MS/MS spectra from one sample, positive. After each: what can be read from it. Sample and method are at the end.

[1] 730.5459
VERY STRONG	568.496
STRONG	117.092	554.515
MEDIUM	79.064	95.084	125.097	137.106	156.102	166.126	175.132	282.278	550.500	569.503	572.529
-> C40H76NO10+; most likely C40H75NO10 as [M+H]+. No structure assigned. This scan alone may not settle the call. (p = 0.78). RT 494 s.
Annotated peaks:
  568.496 C34H66NO5+ (C6H10O5 lost)
  554.515 C34H68NO4+ (C6H8O6 lost)
  550.500 C38H64NO+ (C2H12O9 lost)
  175.132 C9H19O3+
  156.102 C8H14NO2+
  117.092 C6H13O2+

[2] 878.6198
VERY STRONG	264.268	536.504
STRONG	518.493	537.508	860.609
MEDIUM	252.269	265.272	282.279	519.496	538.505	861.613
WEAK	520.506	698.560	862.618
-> A weak lead: Hex2Cer 34:1;O3, C46H87NO14, [M+H]+. (p = 0.89). RT 495 s.
Annotated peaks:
  860.609 C46H86NO13+ (H2O lost)
  536.504 C34H66NO3+
  518.493 C34H64NO2+
  282.279 C18H36NO+
  264.268 C18H34N+
  252.269 C17H34N+

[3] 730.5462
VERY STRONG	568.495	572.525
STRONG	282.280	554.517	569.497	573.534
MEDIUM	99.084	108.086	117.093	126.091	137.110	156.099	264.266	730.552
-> Tentative composition C40H76NO10+. (p = 0.59). RT 496 s.
Annotated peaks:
  730.552 precursor
  572.525 C34H70NO5+ (C6H6O5 lost)
  568.495 C34H66NO5+ (C6H10O5 lost)
  554.517 C34H68NO4+ (C6H8O6 lost)
  282.280 C18H36NO+
  126.091 C7H12NO+

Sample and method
Organism: Homo sapiens
Instrument: maXis
Material: stool
Extract: 90% EtOH
Treatment: antibiotic use within <6 months
Clinical group: born by C-section
Project: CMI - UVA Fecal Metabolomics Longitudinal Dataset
